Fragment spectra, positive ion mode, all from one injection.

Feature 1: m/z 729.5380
+++ over 33%	177.113 [C8H17O4+]; 133.086 [C6H13O3+]; 89.060 [C4H9O2+]
++ 8 to 33%	729.538 [C37H77O13+ (precursor)]; 726.387; 315.289 [C19H39O3+]; 271.264 [C17H35O2+]; 227.239; 221.138 [C10H21O5+]; 183.211 [C13H27+]; 131.071; 117.092; 87.044 [C4H7O2+]; 85.102 [C6H13+]
+ up to 8%	547.337; 265.165 [C12H25O6+]; 161.116 [C8H17O3+]; 99.117 [C7H15+]
Result: [M+H]+ of C37H76O13; a weak lead is CCCCCCCCCCCCCOCCOCCOCCOCCOCCOCCOCCOCCOCCOCCOCCOCCO or something close to it. Retention time: 284 s.
Chance of each structure for C37H76O13 [M+H]+: CCCCCCCCCCCCCOCCOCCOCCOCCOCCOCCOCCOCCOCCOCCOCCOCCO: 0.36; CC(C)CCCCCCCCCCOCCOCCOCCOCCOCCOCCOCCOCCOCCOCCOCCOCCO: 0.06; CCCCCCC(CCCCC)COCCOCCOCCOCCOCCOCCOCCOCCOCCOCCOCCOCCO: 0.05; CCCCCCCC(CCCCC)OCCOCCOCCOCCOCCOCCOCCOCCOCCOCCOCCOCCO: 0.04; other: 0.49

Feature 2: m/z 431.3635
+++ over 33%	431.362 [C27H47N2O2+ (precursor)]
++ 8 to 33%	429.348; 372.326 [C25H42NO+ (C2H5NO lost)]; 114.091 [C6H12NO+]
+ up to 8%	390.338; 389.352 [C25H45N2O+ (C2H2O lost)]; 387.336 [C25H43N2O+ (C2H4O lost)]; 373.328; 371.340 [C25H43N2+ (C2H4O2 lost)]; 370.311 [C25H40NO+ (C2H7NO lost)]; 344.334; 330.283; 318.278 [C21H36NO+]; 152.108; 138.090 [C8H12NO+]; 124.075 [C7H10NO+]; 109.101 [C8H13+]; 81.070 [C6H9+]
Result: Best ion formula, uncertain: C27H47N2O2+. Retention time: 295 s.

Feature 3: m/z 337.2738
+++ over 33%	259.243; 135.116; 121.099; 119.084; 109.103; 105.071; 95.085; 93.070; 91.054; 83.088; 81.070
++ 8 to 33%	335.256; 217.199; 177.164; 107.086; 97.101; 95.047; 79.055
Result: The ion is C21H37O3+. Retention time: 314 s.

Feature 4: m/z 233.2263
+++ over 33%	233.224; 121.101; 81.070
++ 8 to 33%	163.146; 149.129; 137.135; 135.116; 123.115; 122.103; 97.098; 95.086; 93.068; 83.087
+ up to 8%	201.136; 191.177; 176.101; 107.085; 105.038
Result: Formula candidates: C17H29+ (score 0.51, explains 39%). If C17H29+: fragments: 135.116 C10H15+, 121.101 C9H13+, 107.085 C8H11+, 95.086 C7H11+, 81.070 C6H9+. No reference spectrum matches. Retention time: 291 s.

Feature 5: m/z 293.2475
+++ over 33%	293.248 [C19H33O2+ (precursor)]; 113.059 [C6H9O2+]
++ 8 to 33%	95.085 [C7H11+]; 95.049 [C6H7O+]; 87.045
+ up to 8%	275.233; 190.079; 163.144; 161.126; 155.057; 151.143; 141.065; 135.115; 133.102; 114.062; 105.077; 83.084; 82.074
Result: Best ion formula, uncertain: C19H33O2+. Another ion of the same compound would help confirm this. Retention time: 288 s.

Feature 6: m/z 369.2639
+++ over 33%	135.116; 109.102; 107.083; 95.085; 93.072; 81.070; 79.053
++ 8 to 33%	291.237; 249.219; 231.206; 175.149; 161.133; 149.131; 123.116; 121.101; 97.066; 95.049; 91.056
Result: Low-mass fragments fit 161.133 C12H17+, 135.116 C10H15+, 123.116 C9H15+, 121.101 C9H13+, 95.085 C7H11+, 81.070 C6H9+, 79.053 C6H7+. No confident formula. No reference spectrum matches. Retention time: 283 s.

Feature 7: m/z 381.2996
+++ over 33%	321.279 [C21H37O2+ (H5NaO2 lost)]; 303.268 [C21H35O+ (H7NaO3 lost)]; 121.100 [C9H13+]; 81.071 [C6H9+]
++ 8 to 33%	304.269; 285.256; 247.240; 173.132 [C13H17+]; 145.101 [C11H13+]; 137.093 [C7H14NaO+]; 135.117 [C10H15+]; 133.104; 119.084; 95.086 [C7H11+]; 95.049 [C6H7O+]; 93.070 [C7H9+]; 81.035; 79.055 [C6H7+]
Result: Best ion formula, uncertain: C21H42NaO4+. Another ion of the same compound would help confirm this. Retention time: 353 s.

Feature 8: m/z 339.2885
+++ over 33%	321.274; 285.256 [C21H33+ (3 H2O lost)]; 159.115; 135.115; 121.101 [C9H13+]; 113.060 [C6H9O2+]; 109.103; 95.085 [C7H11+]; 87.044 [C4H7O2+]; 81.069 [C6H9+]; 81.035; 79.054 [C6H7+]
++ 8 to 33%	303.266; 247.243 [C18H31+ (C3H8O3 lost)]; 133.104; 131.086 [C10H11+]; 119.082; 83.086 [C6H11+]
Result: The ion is C21H39O3+. Retention time: 290 s.

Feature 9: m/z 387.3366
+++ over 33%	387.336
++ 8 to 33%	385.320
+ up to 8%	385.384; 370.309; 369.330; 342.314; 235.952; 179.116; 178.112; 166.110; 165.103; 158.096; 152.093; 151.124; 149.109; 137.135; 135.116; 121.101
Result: Best ion formula, uncertain: C25H43N2O+. Retention time: 349 s.

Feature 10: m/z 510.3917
+++ over 33%	510.392 [C26H57NO6P+ (precursor)]; 508.376; 184.073 [C5H15NO4P+]; 104.107 [C5H14NO+]
++ 8 to 33%	125.000 [C2H6O4P+]; 86.096 [C5H12N+]
+ up to 8%	240.098; 185.078; 181.025 [C5H10O5P+]; 105.110; 98.985
Result: Likely formula C26H56NO6P ([M+H]+, ion C26H57NO6P+). Retention time: 317 s.

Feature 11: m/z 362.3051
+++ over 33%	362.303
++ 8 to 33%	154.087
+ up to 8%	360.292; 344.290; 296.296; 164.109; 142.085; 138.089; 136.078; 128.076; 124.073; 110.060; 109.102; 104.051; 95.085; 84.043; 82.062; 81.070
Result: The ion is C23H40NO2+. Retention time: 308 s.

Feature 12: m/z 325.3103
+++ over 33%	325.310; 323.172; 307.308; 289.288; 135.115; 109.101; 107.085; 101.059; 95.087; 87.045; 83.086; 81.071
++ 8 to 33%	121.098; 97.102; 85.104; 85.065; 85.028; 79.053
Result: Best ion formula, uncertain: C21H41O2+. Retention time: 355 s.

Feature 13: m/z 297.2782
+++ over 33%	295.263; 121.100 [C9H13+]; 95.085 [C7H11+]; 81.070 [C6H9+]
++ 8 to 33%	297.277 [C19H37O2+ (precursor)]; 279.267 [C19H35O+ (H2O lost)]; 261.258 [C19H33+ (2 H2O lost)]; 149.131; 135.116 [C10H15+]; 123.117 [C9H15+]; 113.061; 109.101 [C8H13+]; 107.085 [C8H11+]; 97.101 [C7H13+]; 93.070 [C7H9+]; 87.044 [C4H7O2+]; 83.086 [C6H11+]; 79.055 [C6H7+]
Result: The ion is C19H37O2+. Retention time: 297 s.

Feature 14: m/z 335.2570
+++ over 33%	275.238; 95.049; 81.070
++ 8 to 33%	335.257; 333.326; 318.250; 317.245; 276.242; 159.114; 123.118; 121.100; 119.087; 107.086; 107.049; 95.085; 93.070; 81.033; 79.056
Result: Losses from the precursor: H2O to 317.245. Low-mass fragments fit 107.086 C8H11+, 107.049 C7H7O+, 95.085 C7H11+, 95.049 C6H7O+, 93.070 C7H9+, 81.070 C6H9+. No confident formula. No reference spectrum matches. Retention time: 321 s.

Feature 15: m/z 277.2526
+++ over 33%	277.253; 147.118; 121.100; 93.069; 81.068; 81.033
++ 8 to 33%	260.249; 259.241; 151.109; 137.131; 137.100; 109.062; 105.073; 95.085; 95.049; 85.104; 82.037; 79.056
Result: The ion is C19H33O+. Retention time: 299 s.

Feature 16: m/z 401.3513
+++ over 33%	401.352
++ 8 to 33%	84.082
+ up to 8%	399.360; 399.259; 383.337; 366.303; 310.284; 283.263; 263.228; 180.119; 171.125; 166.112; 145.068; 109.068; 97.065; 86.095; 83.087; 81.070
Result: Best ion formula, uncertain: C26H45N2O+. This scan alone may not settle the call. Retention time: 361 s.

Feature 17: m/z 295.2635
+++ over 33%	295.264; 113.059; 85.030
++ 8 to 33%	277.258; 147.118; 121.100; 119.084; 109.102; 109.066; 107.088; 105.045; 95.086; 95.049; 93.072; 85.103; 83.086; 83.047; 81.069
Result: The ion is C19H35O2+. Retention time: 363 s.

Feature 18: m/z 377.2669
+++ over 33%	377.264 [C21H38NaO4+ (precursor)]; 335.260
++ 8 to 33%	375.329; 317.249; 225.151; 147.116 [C11H15+]; 137.131 [C10H17+]; 123.117 [C9H15+]; 121.101 [C9H13+]; 119.088; 109.101 [C8H13+]; 107.084; 97.101 [C7H13+]; 95.088; 91.055 [C7H7+]; 83.086 [C6H11+]; 81.070 [C6H9+]
+ up to 8%	125.020 [C4H6NaO3+]
Result: Best ion formula, uncertain: C21H38NaO4+. Another ion of the same compound would help confirm this. Retention time: 356 s.

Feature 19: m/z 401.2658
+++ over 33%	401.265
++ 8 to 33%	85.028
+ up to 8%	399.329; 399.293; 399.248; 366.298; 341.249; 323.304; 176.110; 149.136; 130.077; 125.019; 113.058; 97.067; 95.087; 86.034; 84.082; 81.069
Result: Low-mass fragments fit 85.028 C4H5O2+, 81.069 C6H9+. No confident formula. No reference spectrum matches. Retention time: 335 s.

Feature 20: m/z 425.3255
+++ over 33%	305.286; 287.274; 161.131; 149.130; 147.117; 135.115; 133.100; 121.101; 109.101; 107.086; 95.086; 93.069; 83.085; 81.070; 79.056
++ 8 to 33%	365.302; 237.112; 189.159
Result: Low-mass fragments fit 147.117 C11H15+, 133.100 C10H13+, 121.101 C9H13+, 109.101 C8H13+, 107.086 C8H11+, 95.086 C7H11+, 93.069 C7H9+, 83.085 C6H11+, 81.070 C6H9+. No confident formula. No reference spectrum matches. Retention time: 372 s.

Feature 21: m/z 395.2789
+++ over 33%	317.247 [C21H33O2+ (C2H6O3 lost)]
++ 8 to 33%	318.251; 99.080 [C6H11O+]
+ up to 8%	299.235; 203.140; 153.126; 135.115; 127.114; 119.085; 81.033 [C5H5O+]
Result: Likely formula C23H38O5 ([M+H]+, ion C23H39O5+). Retention time: 264 s.

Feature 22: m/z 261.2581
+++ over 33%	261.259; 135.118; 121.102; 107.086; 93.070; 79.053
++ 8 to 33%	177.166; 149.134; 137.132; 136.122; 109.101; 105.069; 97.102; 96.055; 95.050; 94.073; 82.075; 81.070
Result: Low-mass fragments fit 137.132 C10H17+, 109.101 C8H13+, 107.086 C8H11+, 105.069 C8H9+, 97.102 C7H13+, 93.070 C7H9+, 81.070 C6H9+. No confident formula. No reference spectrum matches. Retention time: 345 s.

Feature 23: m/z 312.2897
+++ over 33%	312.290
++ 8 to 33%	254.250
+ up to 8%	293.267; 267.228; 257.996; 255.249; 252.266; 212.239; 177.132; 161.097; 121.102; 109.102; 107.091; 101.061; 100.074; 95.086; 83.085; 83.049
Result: Best ion formula, uncertain: C19H38NO2+. Retention time: 266 s.

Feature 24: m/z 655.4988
+++ over 33%	177.112 [C8H17O4+]; 133.085 [C6H13O3+]; 89.060 [C4H9O2+]
++ 8 to 33%	655.497 [C34H71O11+ (precursor)]; 459.281 [C20H43O11+]; 329.303 [C20H41O3+]; 285.278 [C18H37O2+]; 241.251 [C16H33O+]; 221.137 [C10H21O5+]; 197.227 [C14H29+]; 117.091 [C6H13O2+]; 99.117 [C7H15+]; 87.045 [C4H7O2+]; 85.101 [C6H13+]
+ up to 8%	265.165 [C12H25O6+]; 141.164 [C10H21+]; 131.068; 107.070 [C4H11O3+]
Result: Likely formula C34H70O11 ([M+H]+, ion C34H71O11+). This scan alone may not settle the call. Retention time: 307 s.
Chance of each structure for C34H70O11 [M+H]+: CCCCCCCCCCCCCCOCCOCCOCCOCCOCCOCCOCCOCCOCCOCCO: 0.42; other: 0.58

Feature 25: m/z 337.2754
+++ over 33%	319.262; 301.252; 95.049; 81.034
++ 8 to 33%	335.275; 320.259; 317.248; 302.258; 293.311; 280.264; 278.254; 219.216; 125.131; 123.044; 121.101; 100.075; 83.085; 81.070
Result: Low-mass fragments fit 121.101 C9H13+, 83.085 C6H11+, 81.070 C6H9+, 81.034 C5H5O+. No confident formula. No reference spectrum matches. Retention time: 263 s.

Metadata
Species: Homo sapiens
MS platform: maXis
Method: RP C18 LC-MS/MS positive, maXis qTOF
Material: feces (swab extract)
Extract: 90% ethanol
Project: AMG 500 antibiotics 09222016
